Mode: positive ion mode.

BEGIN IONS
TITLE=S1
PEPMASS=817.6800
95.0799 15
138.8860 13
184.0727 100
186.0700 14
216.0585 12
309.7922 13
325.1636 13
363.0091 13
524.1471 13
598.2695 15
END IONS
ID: A weak lead: PC O-38:2, C46H90NO7P, [M+NH4]+. Eluted at 6.9 min.

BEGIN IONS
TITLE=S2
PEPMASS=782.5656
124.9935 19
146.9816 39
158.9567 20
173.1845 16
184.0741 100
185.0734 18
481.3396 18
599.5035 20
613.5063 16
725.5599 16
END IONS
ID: A weak lead: PC 36:4, C44H80NO8P, [M+H]+. Eluted at 8.1 min.

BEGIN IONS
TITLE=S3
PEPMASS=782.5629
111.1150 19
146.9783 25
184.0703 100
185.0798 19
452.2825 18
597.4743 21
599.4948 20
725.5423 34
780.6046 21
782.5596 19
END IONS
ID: Tentative composition C44H81NO8P+. This scan alone may not settle the call. Eluted at 8.3 min.

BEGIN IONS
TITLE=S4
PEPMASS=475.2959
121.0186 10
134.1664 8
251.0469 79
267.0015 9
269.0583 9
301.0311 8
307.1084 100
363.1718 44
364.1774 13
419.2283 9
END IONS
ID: Tentative composition C28H44O4P+. This scan alone may not settle the call. (p = 0.82). Eluted at 8.3 min.
Assigned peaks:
307.1084 C16H20O4P+
363.1718 C20H28O4P+
Chance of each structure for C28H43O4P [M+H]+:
0.21 CC(C)(C)CC(C)(C)c1ccc(OP(=O)(O)Oc2ccc(C(C)(C)CC(C)(C)C)cc2)cc1
0.13 bis(4-tert-butylphenyl) 2-ethylhexyl phosphate, CCCCC(CC)COP(=O)(Oc1ccc(C(C)(C)C)cc1)Oc1ccc(C(C)(C)C)cc1
0.05 bis(2,4-ditert-butylphenyl) hydrogen phosphate, CC(C)(C)c1ccc(OP(=O)(O)Oc2ccc(C(C)(C)C)cc2C(C)(C)C)c(C(C)(C)C)c1
0.03 bis(4-octylphenyl) hydrogen phosphate, CCCCCCCCc1ccc(OP(=O)(O)Oc2ccc(CCCCCCCC)cc2)cc1
0.58 not listed

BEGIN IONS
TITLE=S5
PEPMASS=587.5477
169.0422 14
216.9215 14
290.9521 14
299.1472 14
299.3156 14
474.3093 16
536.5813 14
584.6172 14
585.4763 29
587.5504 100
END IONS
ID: Composition C36H72N2NaO2+; not identified further. This ion alone may not settle the call. Much of the strong signal is not assigned to this ion. Eluted at 10.6 min.

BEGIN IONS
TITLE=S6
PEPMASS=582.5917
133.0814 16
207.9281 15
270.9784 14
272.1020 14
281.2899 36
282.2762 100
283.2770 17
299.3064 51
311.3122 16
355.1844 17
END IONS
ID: Composition C36H76N3O2+; not identified further. This ion alone may not settle the call. Eluted at 10.7 min.

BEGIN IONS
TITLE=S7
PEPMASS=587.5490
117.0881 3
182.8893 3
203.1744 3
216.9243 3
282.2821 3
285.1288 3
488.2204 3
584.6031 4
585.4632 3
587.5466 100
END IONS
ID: Composition C36H72N2NaO2+; not identified further. This ion alone may not settle the call. Eluted at 10.7 min.

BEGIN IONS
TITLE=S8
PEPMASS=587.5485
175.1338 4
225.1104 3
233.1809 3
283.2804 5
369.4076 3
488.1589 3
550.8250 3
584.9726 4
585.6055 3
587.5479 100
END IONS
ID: Composition C36H72N2NaO2+; not identified further. This ion alone may not settle the call. Eluted at 10.8 min.

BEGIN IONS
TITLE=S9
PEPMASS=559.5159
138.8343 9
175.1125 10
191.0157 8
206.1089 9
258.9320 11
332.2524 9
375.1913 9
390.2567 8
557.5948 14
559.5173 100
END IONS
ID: Tentative composition C34H68N2NaO2+. This ion alone may not settle the call. Eluted at 11.2 min.

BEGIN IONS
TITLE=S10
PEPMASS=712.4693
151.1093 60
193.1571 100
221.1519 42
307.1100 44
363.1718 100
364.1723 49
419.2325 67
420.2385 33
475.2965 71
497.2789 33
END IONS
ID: Not annotated. Eluted at 11.3 min.

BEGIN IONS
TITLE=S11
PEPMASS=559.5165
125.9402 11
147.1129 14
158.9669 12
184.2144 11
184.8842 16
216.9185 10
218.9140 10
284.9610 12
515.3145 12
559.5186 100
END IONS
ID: Tentative composition C34H68N2NaO2+. This ion alone may not settle the call. Eluted at 11.5 min.

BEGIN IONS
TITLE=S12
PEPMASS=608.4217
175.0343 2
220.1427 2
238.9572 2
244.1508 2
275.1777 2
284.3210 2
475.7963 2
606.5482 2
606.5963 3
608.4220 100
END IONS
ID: Tentative composition C36H60NNaO3P+. This ion alone may not settle the call. Eluted at 11.8 min.

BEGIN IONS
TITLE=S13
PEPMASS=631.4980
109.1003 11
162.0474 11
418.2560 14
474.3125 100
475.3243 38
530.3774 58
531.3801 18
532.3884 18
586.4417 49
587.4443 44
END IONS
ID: Tentative composition C39H67O6+. This scan alone may not settle the call. Much of the strong signal is not assigned to this ion. Eluted at 11.8 min.

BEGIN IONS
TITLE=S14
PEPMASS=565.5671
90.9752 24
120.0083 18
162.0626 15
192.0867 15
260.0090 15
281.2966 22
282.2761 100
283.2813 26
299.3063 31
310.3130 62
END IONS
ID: Composition C36H73N2O2+; not identified further. This scan alone may not settle the call. Eluted at 11.8 min.

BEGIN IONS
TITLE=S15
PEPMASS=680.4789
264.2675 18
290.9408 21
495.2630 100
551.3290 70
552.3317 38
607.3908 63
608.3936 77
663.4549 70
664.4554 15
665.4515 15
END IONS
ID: [M+NH4]+ of C42H63O4P, probably Tris(2,4-di-tert-butylphenyl)phosphate, CC(C)(C)c1ccc(OP(=O)(Oc2ccc(C(C)(C)C)cc2C(C)(C)C)Oc2ccc(C(C)(C)C)cc2C(C)(C)C)c(C(C)(C)C)c1. (p = 0.80). Eluted at 12.8 min.
Assigned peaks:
264.2675 C18H34N+
495.2630 C30H40O4P+
551.3290 C34H48O4P+
607.3908 C38H56O4P+ (C4H11N lost)
663.4549 C42H64O4P+ (NH3 lost)
Chance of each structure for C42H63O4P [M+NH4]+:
0.80 Tris(2,4-di-tert-butylphenyl)phosphate, CC(C)(C)c1ccc(OP(=O)(Oc2ccc(C(C)(C)C)cc2C(C)(C)C)Oc2ccc(C(C)(C)C)cc2C(C)(C)C)c(C(C)(C)C)c1
0.20 not listed

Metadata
MS platform: maXis
Run type: blank
Study: 3D WinCF Tubes
Repository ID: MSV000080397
